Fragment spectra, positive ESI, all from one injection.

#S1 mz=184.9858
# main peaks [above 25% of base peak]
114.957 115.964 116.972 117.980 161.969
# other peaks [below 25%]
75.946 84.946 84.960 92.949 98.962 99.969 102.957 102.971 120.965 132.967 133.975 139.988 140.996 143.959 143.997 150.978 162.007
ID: Likely inorganic or metal-containing ion. Observed at 352 s.

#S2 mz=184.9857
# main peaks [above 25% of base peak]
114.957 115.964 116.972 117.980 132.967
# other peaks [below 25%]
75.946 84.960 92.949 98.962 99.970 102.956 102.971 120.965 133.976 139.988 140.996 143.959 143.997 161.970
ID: Likely inorganic or metal-containing ion. Observed at 366 s.

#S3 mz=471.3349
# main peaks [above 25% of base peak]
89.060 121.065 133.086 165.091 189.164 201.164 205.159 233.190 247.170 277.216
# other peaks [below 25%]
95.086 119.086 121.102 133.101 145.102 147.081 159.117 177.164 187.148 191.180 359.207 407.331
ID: Low-mass fragments fit 159.117 C12H15+, 145.102 C11H13+, 133.101 C10H13+, 133.086 C6H13O3+, 121.102 C9H13+, 121.065 C8H9O+, 119.086 C9H11+, 95.086 C7H11+, 89.060 C4H9O2+. Commonly read as 133.086 (polyethylene glycol unit), 89.060 (polyethylene glycol unit), though other structures fit. Observed at 376 s.

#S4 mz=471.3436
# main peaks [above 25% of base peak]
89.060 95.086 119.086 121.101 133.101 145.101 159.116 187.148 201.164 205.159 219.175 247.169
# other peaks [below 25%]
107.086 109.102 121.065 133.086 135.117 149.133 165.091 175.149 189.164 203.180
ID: Low-mass fragments fit 149.133 C11H17+, 145.101 C11H13+, 135.117 C10H15+, 133.101 C10H13+, 133.086 C6H13O3+, 121.101 C9H13+, 121.065 C8H9O+, 119.086 C9H11+, 109.102 C8H13+, 107.086 C8H11+, 95.086 C7H11+, 89.060 C4H9O2+. Commonly read as 133.086 (polyethylene glycol unit), 89.060 (polyethylene glycol unit), though other structures fit. Observed at 377 s.

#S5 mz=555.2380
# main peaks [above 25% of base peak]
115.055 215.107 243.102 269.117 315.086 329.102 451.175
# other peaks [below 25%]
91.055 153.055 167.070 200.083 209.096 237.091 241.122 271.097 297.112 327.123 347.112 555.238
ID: Ion formula probably C34H35O7+. Observed at 420 s.
Assigned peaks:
  555.238 = C34H35O7+ (precursor)
  451.175 = C26H27O7+
  329.102 = C18H17O6+
  327.123 = C19H19O5+
  315.086 = C17H15O6+
  297.112 = C18H17O4+
  271.097 = C16H15O4+
  269.117 = C17H17O3+
  243.102 = C15H15O3+
  241.122 = C16H17O2+
  237.091 = C16H13O2+
  215.107 = C14H15O2+
  167.070 = C9H11O3+
  115.055 = C9H7+
  91.055 = C7H7+

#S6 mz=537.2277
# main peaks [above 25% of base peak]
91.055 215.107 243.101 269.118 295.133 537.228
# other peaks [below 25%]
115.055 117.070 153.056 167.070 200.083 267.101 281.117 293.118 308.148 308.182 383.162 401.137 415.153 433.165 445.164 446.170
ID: Ion formula probably C34H33O6+. Observed at 421 s.
Assigned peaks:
  537.228 = C34H33O6+ (precursor)
  433.165 = C26H25O6+
  295.133 = C19H19O3+
  293.118 = C19H17O3+
  281.117 = C18H17O3+
  269.118 = C17H17O3+
  215.107 = C14H15O2+
  200.083 = C13H12O2+•
  167.070 = C9H11O3+
  153.056 = C8H9O3+
  117.070 = C9H9+
  115.055 = C9H7+
  91.055 = C7H7+

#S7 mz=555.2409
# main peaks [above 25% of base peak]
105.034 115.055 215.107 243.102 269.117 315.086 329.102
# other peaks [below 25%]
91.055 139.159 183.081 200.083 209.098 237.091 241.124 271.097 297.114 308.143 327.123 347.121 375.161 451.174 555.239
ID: Ion formula probably C34H35O7+. Observed at 423 s.
Assigned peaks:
  555.239 = C34H35O7+ (precursor)
  375.161 = C24H23O4+
  329.102 = C18H17O6+
  327.123 = C19H19O5+
  297.114 = C18H17O4+
  271.097 = C16H15O4+
  243.102 = C15H15O3+
  237.091 = C16H13O2+
  215.107 = C14H15O2+
  115.055 = C9H7+
  105.034 = C7H5O+
  91.055 = C7H7+

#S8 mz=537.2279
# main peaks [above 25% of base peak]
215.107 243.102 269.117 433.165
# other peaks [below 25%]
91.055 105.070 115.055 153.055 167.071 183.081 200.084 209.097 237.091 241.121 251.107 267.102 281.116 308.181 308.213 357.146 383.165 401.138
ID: Ion formula probably C34H33O6+. Observed at 520 s.
Assigned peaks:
  433.165 = C26H25O6+
  383.165 = C26H23O3+
  269.117 = C17H17O3+
  267.102 = C17H15O3+
  243.102 = C15H15O3+
  215.107 = C14H15O2+
  209.097 = C15H13O+
  200.084 = C13H12O2+•
  167.071 = C9H11O3+
  153.055 = C8H9O3+
  115.055 = C9H7+
  105.070 = C8H9+
  91.055 = C7H7+

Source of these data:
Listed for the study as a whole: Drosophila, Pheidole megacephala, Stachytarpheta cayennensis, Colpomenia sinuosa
Acquired on: Q Exactive
This injection: method: C18 reverse phase, positive mode, Q Exactive; extract: methanol-water (7:3); latitude and longitude as deposited: 21.62 N, 158.01 W
Title: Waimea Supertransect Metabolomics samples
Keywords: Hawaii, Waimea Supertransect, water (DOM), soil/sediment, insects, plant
